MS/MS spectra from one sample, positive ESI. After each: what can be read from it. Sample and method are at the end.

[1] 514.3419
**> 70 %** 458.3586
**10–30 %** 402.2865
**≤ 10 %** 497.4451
Ion formula probably C31H49NO3P+. This ion alone may not settle the call. RT = 37.4 min

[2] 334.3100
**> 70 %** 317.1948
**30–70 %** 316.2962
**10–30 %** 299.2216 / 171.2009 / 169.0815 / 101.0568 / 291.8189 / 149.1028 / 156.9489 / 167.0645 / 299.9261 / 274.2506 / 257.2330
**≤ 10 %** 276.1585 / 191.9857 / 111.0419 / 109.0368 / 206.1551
Ion formula probably C22H40NO+. RT = 37.5 min

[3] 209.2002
**> 70 %** 209.2001 [C13H25N2+ (precursor)]
**10–30 %** 100.1118 [C6H14N+]
**≤ 10 %** 182.1896 [C12H24N+ (loss of HCN)] / 139.1225 [C8H15N2+ (loss of C5H10)] / 153.1380 [C9H17N2+ (loss of C4H8)] / 163.1108 / 107.0852 [C8H11+] / 191.1059 / 135.1166 [C10H15+ (loss of C3H10N2)] / 151.0744 / 166.1579 [C11H20N+ (loss of C2H5N)] / 135.0799
C13H25N2+; most likely C13H24N2 as [M+H]+. No structure assigned. Estimated probability 0.81. RT = 37.5 min

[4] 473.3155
**> 70 %** 361.1913 [C21H30O3P+]
**30–70 %** 417.2538 [C25H38O3P+ (loss of C4H8)]
**10–30 %** 473.3162 [C29H46O3P+ (precursor)]
**≤ 10 %** 305.1292 [C17H22O3P+]
C29H46O3P+; most likely C29H45O3P as [M+H]+. No structure assigned. Class: Benzene and substituted derivatives. Estimated probability 0.70. RT = 37.5 min.
Candidates for C29H45O3P [M+H]+, with the chance of each: CC(C)(C)c1ccc(OP(C)(=O)Oc2ccc(C(C)(C)C)cc2C(C)(C)C)c(C(C)(C)C)c1 (0.30); bis(2,4-ditert-butylphenyl) methyl phosphite, COP(Oc1ccc(C(C)(C)C)cc1C(C)(C)C)Oc1ccc(C(C)(C)C)cc1C(C)(C)C (0.11); Cc1cc(C(C)(C)C)c(OP(O)Oc2ccc(C(C)(C)C)cc2C(C)(C)C)c(C(C)(C)C)c1 (0.04); Cc1cc(C(C)(C)C)cc(C(C)(C)C)c1OP(O)Oc1ccc(C(C)(C)C)cc1C(C)(C)C (0.03); not listed (0.52)

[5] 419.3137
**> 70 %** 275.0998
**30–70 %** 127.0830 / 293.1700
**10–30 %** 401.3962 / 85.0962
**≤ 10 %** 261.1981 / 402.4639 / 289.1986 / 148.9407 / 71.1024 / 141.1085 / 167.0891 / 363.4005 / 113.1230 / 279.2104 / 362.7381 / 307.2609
Ion formula probably C26H43O4+. A better scan would help confirm this. Some main peaks are unassigned, so the spectrum may be mixed. RT = 37.5 min

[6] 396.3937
**> 70 %** 378.3857 [C24H48N3+ (loss of H2O)]
**30–70 %** 379.3696 [C24H47N2O+ (loss of NH3)]
**10–30 %** 338.3096 / 350.4242 / 336.3352 [C21H42N3+ (loss of C3H8O)]
**≤ 10 %** 364.3979 / 360.3399 / 337.2727 / 340.3981 / 282.2703 / 309.3112 / 130.1516 / 267.2556 / 366.8539 / 209.2502 / 281.3347 / 352.3607 / 361.3869
Ion formula probably C24H50N3O+. Estimated probability 0.55. RT = 37.6 min

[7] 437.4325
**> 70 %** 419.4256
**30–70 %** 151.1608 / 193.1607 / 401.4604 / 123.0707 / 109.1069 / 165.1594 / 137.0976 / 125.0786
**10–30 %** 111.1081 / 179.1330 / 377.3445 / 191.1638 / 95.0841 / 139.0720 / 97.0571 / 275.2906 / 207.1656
Ion formula C29H57O2+; adduct and structure open. A better scan would help confirm this. Some main peaks are unassigned, so the spectrum may be mixed. RT = 37.7 min

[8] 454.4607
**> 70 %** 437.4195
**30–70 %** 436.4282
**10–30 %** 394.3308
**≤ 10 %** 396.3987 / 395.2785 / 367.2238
Ion formula C29H60NO2+; adduct and structure open. A better scan would help confirm this. RT = 37.8 min

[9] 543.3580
**> 70 %** 431.2330 [C25H36O4P+]
**30–70 %** 375.1707 [C21H28O4P+]
**10–30 %** 487.2953 [C29H44O4P+ (loss of C4H8)]
**≤ 10 %** 319.1083 [C17H20O4P+] / 225.0665 [C11H14O3P+] / 281.1290
C33H52O4P+; most likely C33H51O4P as [M+H]+. No structure assigned. Estimated probability 0.89. RT = 37.9 min

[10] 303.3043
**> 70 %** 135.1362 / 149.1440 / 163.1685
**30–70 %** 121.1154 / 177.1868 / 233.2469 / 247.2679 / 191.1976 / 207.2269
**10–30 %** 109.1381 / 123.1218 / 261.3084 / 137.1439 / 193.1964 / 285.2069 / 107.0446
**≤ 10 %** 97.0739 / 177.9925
Ion formula C22H39+; adduct and structure open. A better scan would help confirm this. Some main peaks are unassigned, so the spectrum may be mixed. RT = 38.0 min

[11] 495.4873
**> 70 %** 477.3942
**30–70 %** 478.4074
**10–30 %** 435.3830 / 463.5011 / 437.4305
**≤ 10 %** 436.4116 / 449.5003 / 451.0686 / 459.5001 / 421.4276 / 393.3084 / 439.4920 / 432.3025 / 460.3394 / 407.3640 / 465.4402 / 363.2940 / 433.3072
Ion formula C31H63N2O2+; adduct and structure open. A better scan would help confirm this. Some main peaks are unassigned, so the spectrum may be mixed. RT = 38.0 min

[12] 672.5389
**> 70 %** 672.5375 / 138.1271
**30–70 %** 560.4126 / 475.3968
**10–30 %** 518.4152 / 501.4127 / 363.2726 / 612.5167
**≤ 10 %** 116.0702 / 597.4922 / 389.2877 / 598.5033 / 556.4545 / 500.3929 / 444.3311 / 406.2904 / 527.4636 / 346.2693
Reads as inorganic or metal-containing ion. A better scan would help confirm this. Estimated probability 0.78. RT = 38.0 min

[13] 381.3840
**> 70 %** 309.3251 [C20H41N2+ (loss of C4H8O)] / 349.3564 [C23H45N2+ (loss of CH4O)]
**10–30 %** 381.3839 [C24H49N2O+ (precursor)]
**≤ 10 %** 352.3560 [C23H46NO+ (loss of CH3N)] / 332.3300 [C23H42N+ (loss of CH7NO)]
Ion formula probably C24H49N2O+. A better scan would help confirm this. Estimated probability 0.75. RT = 38.0 min

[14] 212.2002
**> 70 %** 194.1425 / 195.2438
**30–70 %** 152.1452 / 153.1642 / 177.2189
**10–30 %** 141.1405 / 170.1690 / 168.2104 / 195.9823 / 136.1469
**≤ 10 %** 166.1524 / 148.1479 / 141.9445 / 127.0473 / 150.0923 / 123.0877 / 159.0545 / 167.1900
Ion formula probably C13H26NO+. A better scan would help confirm this. Some main peaks are unassigned, so the spectrum may be mixed. RT = 38.2 min

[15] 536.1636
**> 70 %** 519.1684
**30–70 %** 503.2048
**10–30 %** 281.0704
Reads as siloxane background ion. A better scan would help confirm this. Estimated probability 0.93. RT = 38.3 min

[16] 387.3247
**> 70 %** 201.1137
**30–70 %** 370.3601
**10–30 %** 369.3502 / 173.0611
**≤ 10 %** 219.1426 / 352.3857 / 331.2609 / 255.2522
Ion formula probably C24H44NaO2+. This ion alone may not settle the call. Some main peaks are unassigned, so the spectrum may be mixed. RT = 38.3 min

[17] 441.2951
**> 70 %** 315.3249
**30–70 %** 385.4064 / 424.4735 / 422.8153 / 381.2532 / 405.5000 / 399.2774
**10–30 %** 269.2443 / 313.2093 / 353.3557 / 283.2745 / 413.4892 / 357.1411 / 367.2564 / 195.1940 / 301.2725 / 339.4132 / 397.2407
Ion formula probably C26H42NaO4+. A better scan would help confirm this. RT = 38.5 min

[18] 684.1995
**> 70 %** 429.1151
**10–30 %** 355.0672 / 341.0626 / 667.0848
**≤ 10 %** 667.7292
Reads as siloxane background ion. A better scan would help confirm this. Estimated probability 0.93. RT = 38.5 min

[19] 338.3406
**> 70 %** 338.3404 [C22H44NO+ (precursor)]
**30–70 %** 321.3139 [C22H41O+ (loss of NH3)] / 303.3035 [C22H39+ (loss of H2O + NH3)]
**10–30 %** 97.1009 [C7H13+] / 135.1163 [C10H15+] / 111.1165 [C8H15+] / 114.0910 [C6H12NO+] / 149.1319 [C11H17+] / 95.0853 [C7H11+] / 128.1066 [C7H14NO+] / 109.1009 [C8H13+]
**≤ 10 %** 121.1007 [C9H13+] / 142.1221 [C8H16NO+] / 163.1475 [C12H19+] / 123.1165 [C9H15+] / 100.0754 [C5H10NO+] / 156.1377 [C9H18NO+] / 125.0956 [C8H13O+]
Tentatively the lipid FA 22:1 amide (C22H43NO, [M+H]+). Estimated probability 0.60. RT = 38.5 min

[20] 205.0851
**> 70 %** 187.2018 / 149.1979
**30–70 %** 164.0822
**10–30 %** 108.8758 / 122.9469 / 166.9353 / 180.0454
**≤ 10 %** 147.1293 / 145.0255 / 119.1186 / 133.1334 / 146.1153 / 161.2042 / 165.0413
Ion formula C12H13O3+; adduct and structure open. A better scan would help confirm this. Some main peaks are unassigned, so the spectrum may be mixed. RT = 38.5 min

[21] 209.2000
**> 70 %** 209.2003 [C13H25N2+ (precursor)]
**10–30 %** 100.1119 [C6H14N+]
**≤ 10 %** 182.1897 [C12H24N+ (loss of HCN)] / 139.1225 [C8H15N2+ (loss of C5H10)] / 153.1378 [C9H17N2+ (loss of C4H8)] / 166.1583 [C11H20N+ (loss of C2H5N)] / 149.0957 / 152.1429 [C10H18N+ (loss of C3H7N)] / 135.1162 [C10H15+ (loss of C3H10N2)] / 121.1010 [C9H13+ (loss of C4H12N2)] / 191.1424 / 151.0751 / 107.0852 / 191.1062 / 163.1111 / 149.1318
C13H25N2+; most likely C13H24N2 as [M+H]+. No structure assigned. Estimated probability 0.81. RT = 38.6 min

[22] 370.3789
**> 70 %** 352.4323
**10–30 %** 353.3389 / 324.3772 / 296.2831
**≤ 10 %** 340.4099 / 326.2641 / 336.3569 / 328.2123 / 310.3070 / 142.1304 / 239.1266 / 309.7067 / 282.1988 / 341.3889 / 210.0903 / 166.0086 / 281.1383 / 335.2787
Ion formula probably C22H48N3O+. A better scan would help confirm this. Some main peaks are unassigned, so the spectrum may be mixed. RT = 38.7 min

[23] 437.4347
**> 70 %** 109.1009 [C8H13+] / 111.1165 [C8H15+] / 123.1165 [C9H15+]
**30–70 %** 97.1010 [C7H13+] / 151.1475 [C11H19+] / 137.1319 [C10H17+] / 95.0854 [C7H11+] / 125.1320 [C9H17+]
**10–30 %** 165.1632 [C12H21+] / 127.1113 [C8H15O+] / 191.1788 [C14H23+] / 149.1318 [C11H17+] / 179.1787 [C13H23+] / 193.1940 [C14H25+]
**≤ 10 %** 98.9839 / 297.2970 / 177.1630 [C13H21+] / 139.1475 [C10H19+]
C29H57O2+; most likely C29H56O2 as [M+H]+. No structure assigned. Estimated probability 0.86. RT = 38.8 min

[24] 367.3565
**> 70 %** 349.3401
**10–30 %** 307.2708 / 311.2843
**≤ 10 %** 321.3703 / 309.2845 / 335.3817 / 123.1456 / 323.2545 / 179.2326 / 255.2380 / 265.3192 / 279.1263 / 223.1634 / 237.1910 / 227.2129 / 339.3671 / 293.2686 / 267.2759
Ion formula C24H47O2+; adduct and structure open. A better scan would help confirm this. Some main peaks are unassigned, so the spectrum may be mixed. RT = 38.9 min

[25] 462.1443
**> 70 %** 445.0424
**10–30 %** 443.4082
Ion formula probably C22H30ClNNaO4S+. A better scan would help confirm this. Some main peaks are unassigned, so the spectrum may be mixed. RT = 39.2 min

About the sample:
Sample origin: Homo sapiens
Instrument: LTQ Orbitrap Velos
Study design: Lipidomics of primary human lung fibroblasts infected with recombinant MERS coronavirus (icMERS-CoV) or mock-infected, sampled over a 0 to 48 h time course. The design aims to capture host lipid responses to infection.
This injection: time: 36 h; treatment: icMERS-CoV infection; method: lipidomics LC-MS/MS, HSST3 column, positive mode; material: primary lung fibroblasts
Dataset: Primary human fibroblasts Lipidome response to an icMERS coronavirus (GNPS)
